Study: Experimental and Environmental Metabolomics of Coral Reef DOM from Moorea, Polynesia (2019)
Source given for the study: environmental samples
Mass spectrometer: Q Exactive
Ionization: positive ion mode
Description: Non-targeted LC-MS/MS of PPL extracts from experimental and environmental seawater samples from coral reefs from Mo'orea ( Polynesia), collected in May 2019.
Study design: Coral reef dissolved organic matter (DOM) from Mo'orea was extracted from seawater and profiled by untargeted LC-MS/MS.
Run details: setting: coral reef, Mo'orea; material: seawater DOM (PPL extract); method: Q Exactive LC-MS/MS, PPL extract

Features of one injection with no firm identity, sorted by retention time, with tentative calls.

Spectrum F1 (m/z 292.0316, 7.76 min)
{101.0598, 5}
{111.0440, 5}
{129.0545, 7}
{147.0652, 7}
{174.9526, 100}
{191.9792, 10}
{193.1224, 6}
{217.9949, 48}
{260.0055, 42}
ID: Best ion formula, uncertain: C12H14Cl2NO3+. What was isolated is the M+2 isotope of that ion.

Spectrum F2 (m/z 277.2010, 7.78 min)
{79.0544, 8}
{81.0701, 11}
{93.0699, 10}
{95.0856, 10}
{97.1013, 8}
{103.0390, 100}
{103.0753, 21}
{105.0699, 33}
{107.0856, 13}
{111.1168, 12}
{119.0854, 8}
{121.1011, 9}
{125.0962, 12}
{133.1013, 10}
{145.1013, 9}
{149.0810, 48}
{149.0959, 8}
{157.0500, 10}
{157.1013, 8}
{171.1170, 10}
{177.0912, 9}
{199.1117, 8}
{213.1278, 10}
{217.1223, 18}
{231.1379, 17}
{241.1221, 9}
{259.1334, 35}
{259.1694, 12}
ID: Best ion formula, uncertain: C14H29O5+. Estimated probability 0.54.
Peak formulas, by exact mass: 79.0544 = C6H7+ | 81.0701 = C6H9+ | 93.0699 = C7H9+ | 95.0856 = C7H11+ | 97.1013 = C7H13+ | 103.0390 = C4H7O3+ | 103.0753 = C5H11O2+ | 105.0699 = C8H9+ | 107.0856 = C8H11+ | 111.1168 = C8H15+ | 119.0854 = C9H11+ | 125.0962 = C8H13O+ | 133.1013 = C10H13+ | 145.1013 = C11H13+ | 149.0810 = C6H13O4+ | 149.0959 = C10H13O+

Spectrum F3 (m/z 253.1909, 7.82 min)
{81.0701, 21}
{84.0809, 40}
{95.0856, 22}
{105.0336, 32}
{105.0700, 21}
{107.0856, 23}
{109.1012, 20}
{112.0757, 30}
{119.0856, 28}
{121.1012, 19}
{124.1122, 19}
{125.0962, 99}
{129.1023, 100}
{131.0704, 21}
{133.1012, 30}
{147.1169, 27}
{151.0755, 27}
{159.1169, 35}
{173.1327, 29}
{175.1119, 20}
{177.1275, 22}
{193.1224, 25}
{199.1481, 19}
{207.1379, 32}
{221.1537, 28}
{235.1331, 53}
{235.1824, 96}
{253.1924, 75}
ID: Best ion formula, uncertain: C14H25N2O2+. Estimated probability 0.56.
Peak formulas, by exact mass: 81.0701 = C6H9+ | 84.0809 = C5H10N+ | 95.0856 = C7H11+ | 105.0336 = C7H5O+ | 105.0700 = C8H9+ | 107.0856 = C8H11+ | 109.1012 = C8H13+ | 112.0757 = C6H10NO+ | 119.0856 = C9H11+ | 124.1122 = C8H14N+ | 125.0962 = C8H13O+ | 129.1023 = C6H13N2O+ | 133.1012 = C10H13+ | 147.1169 = C11H15+ | 151.0755 = C9H11O2+ | 159.1169 = C12H15+ (loss of C2H10N2O2) | 173.1327 = C13H17+ (loss of CH8N2O2) | 175.1119 = C12H15O+ (loss of C2H10N2O) | 177.1275 = C12H17O+ (loss of C2H8N2O) | 193.1224 = C12H17O2+ (loss of C2H8N2) | 207.1379 = C13H19O2+ (loss of CH6N2) | 253.1924 = precursor

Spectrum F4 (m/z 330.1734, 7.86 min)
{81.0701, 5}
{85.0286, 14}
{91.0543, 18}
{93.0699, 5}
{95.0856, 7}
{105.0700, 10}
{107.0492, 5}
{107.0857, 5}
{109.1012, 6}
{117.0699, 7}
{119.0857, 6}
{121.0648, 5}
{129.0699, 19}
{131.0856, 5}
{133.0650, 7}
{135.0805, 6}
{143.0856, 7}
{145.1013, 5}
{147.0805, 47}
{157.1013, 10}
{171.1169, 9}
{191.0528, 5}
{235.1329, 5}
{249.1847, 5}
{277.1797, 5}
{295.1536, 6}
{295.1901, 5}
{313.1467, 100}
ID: C16H28NO4S+; most likely C16H24O4S as [M+NH4]+. No structure assigned. Estimated probability 0.73.
Peak formulas, by exact mass: 81.0701 = C6H9+ | 85.0286 = C4H5O2+ | 91.0543 = C7H7+ | 93.0699 = C7H9+ | 95.0856 = C7H11+ | 105.0700 = C8H9+ | 107.0492 = C7H7O+ | 107.0857 = C8H11+ | 109.1012 = C8H13+ | 117.0699 = C9H9+ | 119.0857 = C9H11+ | 121.0648 = C8H9O+ | 129.0699 = C10H9+ | 131.0856 = C10H11+ | 133.0650 = C9H9O+ | 135.0805 = C9H11O+ | 143.0856 = C11H11+ | 145.1013 = C11H13+ | 147.0805 = C10H11O+ | 157.1013 = C12H13+ | 171.1169 = C13H15+ | 235.1329 = C14H19O3+ (loss of C2H9NOS) | 249.1847 = C16H25O2+ (loss of H3NO2S) | 313.1467 = C16H25O4S+ (loss of NH3)

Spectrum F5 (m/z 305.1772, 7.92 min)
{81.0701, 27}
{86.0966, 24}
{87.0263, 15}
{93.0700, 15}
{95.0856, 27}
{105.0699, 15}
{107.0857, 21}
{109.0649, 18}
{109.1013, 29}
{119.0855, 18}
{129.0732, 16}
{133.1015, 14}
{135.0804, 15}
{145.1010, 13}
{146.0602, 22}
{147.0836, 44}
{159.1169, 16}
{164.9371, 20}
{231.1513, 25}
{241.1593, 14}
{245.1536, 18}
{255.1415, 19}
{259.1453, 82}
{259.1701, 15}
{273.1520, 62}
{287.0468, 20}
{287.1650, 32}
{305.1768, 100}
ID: Mass differences fit CH4O to 273.1520. Fragments with one fitting formula: 159.1169 C12H15+, 145.1010 C11H13+, 133.1015 C10H13+, 119.0855 C9H11+, 109.1013 C8H13+, 107.0857 C8H11+, 105.0699 C8H9+, 95.0856 C7H11+, 93.0700 C7H9+, 86.0966 C5H12N+, 81.0701 C6H9+. Commonly read as 86.0966 (leucine or isoleucine immonium), though other structures fit. Formula: undetermined. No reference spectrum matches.

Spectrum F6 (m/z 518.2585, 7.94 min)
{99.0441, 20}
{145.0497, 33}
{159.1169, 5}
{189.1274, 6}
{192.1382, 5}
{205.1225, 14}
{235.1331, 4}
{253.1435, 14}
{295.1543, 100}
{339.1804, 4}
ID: Fragments with one fitting formula: 145.0497 C6H9O4+, 99.0441 C5H7O2+. Candidate ion formulas, none certain: C24H40NO11+, score 0.32. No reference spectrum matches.

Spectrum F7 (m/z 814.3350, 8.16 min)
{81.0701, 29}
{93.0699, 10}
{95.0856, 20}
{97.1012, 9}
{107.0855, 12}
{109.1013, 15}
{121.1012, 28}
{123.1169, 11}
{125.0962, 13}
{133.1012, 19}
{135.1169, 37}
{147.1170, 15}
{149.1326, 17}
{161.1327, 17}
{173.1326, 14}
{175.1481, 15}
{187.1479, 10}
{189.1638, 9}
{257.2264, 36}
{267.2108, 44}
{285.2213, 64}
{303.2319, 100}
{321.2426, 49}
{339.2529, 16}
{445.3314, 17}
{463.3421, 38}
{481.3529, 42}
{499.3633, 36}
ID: Fragments with one fitting formula: 173.1326 C13H17+, 161.1327 C12H17+, 149.1326 C11H17+, 147.1170 C11H15+, 135.1169 C10H15+, 133.1012 C10H13+, 125.0962 C8H13O+, 123.1169 C9H15+, 109.1013 C8H13+, 107.0855 C8H11+, 97.1012 C7H13+, 95.0856 C7H11+, 93.0699 C7H9+, 81.0701 C6H9+. Formula: undetermined. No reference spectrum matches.

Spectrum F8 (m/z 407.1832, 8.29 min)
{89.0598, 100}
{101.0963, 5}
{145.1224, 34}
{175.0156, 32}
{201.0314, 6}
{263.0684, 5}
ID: Fragments with one fitting formula: 145.1224 C8H17O2+, 89.0598 C4H9O2+. Commonly read as 89.0598 (polyethylene glycol unit), though other structures fit. Candidate ion formulas, none certain: C18H32O8P+, score 0.32. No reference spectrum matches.
